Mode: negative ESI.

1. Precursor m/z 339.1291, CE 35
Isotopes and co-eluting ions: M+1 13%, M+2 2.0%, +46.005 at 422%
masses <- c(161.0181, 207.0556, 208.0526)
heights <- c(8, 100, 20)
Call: Tentative formulas, best first: C18H19N4OS- (71% of fragment height). Retention time: 21.1 min.

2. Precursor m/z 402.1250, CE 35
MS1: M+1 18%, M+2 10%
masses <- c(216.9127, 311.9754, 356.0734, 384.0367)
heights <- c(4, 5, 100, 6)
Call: Tentative formulas, best first: C26H16N3O2- (55% of fragment height). Retention time: 21.3 min.

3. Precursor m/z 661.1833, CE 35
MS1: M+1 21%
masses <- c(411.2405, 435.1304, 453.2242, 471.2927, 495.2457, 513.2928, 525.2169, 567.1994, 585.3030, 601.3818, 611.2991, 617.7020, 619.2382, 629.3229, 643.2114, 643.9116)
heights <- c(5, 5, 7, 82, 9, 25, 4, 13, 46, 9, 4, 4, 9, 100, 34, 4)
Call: Ion formula probably C24H37O21-. Some main peaks are unassigned, so the spectrum may be mixed. Retention time: 21.3 min.

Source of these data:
Listed for the study as a whole: Petroselinum crispum, blank sample
Mass spectrometer: LTQ-FT (Thermo Fisher Scientific)
Sample: cultivar: Paramount; tissue: shoot; organism: Petroselinum crispum
Data set: LC-MS analysis of parsley
